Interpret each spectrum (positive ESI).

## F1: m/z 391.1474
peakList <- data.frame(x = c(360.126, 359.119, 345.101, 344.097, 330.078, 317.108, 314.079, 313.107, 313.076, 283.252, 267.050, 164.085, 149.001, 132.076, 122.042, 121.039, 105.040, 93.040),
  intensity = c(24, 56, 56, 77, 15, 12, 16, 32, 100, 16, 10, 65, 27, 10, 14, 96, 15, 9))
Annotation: No confident match or formula. RT = 173 s

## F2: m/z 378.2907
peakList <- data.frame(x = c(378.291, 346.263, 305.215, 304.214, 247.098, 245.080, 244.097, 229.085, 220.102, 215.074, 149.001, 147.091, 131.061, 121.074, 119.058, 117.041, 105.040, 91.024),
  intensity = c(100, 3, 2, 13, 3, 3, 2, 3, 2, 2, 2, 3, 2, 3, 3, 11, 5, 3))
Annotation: Mass differences fit CH4O to 346.263. By mass alone: 147.091 C9H11N2+. RT = 192 s

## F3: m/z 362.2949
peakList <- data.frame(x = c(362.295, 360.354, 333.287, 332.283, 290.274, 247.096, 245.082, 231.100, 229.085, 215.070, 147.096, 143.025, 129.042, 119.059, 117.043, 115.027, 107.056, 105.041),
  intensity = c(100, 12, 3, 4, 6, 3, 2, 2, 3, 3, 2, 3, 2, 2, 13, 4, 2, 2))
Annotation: Mass differences fit CH2O to 332.283. RT = 276 s

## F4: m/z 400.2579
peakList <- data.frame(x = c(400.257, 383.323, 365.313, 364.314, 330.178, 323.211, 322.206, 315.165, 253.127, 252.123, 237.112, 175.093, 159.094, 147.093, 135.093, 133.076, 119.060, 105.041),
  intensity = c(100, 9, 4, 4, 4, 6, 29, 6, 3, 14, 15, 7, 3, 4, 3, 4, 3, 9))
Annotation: By mass alone: 133.076 C8H9N2+, 119.060 C7H7N2+. RT = 333 s

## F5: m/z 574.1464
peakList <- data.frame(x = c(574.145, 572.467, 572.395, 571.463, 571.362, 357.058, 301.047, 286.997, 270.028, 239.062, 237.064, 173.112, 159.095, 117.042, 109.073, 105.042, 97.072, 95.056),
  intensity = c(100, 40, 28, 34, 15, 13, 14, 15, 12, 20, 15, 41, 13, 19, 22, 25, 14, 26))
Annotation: No annotation. RT = 363 s

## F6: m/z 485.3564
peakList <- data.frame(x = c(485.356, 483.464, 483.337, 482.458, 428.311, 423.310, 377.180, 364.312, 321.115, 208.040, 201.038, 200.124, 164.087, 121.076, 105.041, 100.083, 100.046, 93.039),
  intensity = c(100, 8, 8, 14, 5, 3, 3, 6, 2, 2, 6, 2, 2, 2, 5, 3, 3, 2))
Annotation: By mass alone: 121.076 C7H9N2+. RT = 367 s

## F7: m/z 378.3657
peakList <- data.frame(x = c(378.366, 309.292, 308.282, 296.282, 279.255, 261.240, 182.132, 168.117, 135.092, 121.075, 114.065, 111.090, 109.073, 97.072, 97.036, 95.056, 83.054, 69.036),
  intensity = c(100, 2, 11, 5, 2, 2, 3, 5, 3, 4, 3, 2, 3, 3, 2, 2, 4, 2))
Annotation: By mass alone: 135.092 C8H11N2+. RT = 370 s

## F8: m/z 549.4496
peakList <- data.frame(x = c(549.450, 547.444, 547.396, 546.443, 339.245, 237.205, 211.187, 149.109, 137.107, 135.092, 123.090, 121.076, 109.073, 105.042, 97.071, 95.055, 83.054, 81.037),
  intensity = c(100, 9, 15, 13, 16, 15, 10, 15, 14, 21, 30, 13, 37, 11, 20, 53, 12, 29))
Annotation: By mass alone: 137.107 C8H13N2+, 135.092 C8H11N2+, 121.076 C7H9N2+. RT = 374 s

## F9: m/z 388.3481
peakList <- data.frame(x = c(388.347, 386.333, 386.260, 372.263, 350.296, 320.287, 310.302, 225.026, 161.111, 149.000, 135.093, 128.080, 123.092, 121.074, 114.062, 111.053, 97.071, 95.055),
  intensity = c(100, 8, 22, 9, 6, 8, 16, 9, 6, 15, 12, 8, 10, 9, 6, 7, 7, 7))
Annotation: By mass alone: 123.092 C7H11N2+. RT = 387 s

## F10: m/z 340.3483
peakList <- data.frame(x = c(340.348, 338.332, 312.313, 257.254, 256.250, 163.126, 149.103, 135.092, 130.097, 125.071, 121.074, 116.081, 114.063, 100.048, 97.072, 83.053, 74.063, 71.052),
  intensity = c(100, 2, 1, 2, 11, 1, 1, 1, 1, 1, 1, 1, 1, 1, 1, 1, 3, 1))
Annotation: By mass alone: 135.092 C8H11N2+, 130.097 C5H12N3O+, 125.071 C6H9N2O+. RT = 389 s

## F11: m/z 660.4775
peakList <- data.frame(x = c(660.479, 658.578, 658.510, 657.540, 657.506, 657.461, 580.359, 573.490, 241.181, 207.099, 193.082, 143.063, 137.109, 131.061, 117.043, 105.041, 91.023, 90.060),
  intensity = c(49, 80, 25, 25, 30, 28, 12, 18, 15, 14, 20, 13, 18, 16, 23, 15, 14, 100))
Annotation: By mass alone: 131.061 C8H7N2+. RT = 412 s

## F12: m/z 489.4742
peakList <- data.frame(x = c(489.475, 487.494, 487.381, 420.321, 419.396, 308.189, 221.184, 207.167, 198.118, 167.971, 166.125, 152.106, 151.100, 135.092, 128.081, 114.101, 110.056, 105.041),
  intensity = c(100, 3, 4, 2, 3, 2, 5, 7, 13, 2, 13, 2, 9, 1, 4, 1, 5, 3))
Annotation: By mass alone: 135.092 C8H11N2+. RT = 413 s

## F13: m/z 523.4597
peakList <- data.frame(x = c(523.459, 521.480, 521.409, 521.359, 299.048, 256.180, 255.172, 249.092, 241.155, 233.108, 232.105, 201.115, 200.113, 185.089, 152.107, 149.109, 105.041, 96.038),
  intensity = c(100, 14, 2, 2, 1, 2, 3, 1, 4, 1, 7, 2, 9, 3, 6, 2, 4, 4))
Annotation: By mass alone: 152.107 C9H14NO+. RT = 417 s

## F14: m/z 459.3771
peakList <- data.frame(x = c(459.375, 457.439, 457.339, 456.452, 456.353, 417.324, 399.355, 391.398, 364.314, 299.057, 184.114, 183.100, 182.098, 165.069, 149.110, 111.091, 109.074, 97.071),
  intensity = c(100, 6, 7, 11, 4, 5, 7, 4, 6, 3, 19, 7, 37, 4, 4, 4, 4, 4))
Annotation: Mass differences fit C2H4O2 to 399.355. By mass alone: 111.091 C6H11N2+. RT = 442 s

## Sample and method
Organism: Moorena bouillonii
Acquired on: impact HD
Study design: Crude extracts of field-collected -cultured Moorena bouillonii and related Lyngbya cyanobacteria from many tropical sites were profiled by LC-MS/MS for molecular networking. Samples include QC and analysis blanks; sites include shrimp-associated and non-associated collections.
Setting: Guam
Latitude and longitude as deposited: 13.44 N, 144.64 E
Extract: dichloromethane-methanol (2:1)
Material: cyanobacterial biomass
Shrimp association: shrimp
Data set: Moorena bouillonii extracts
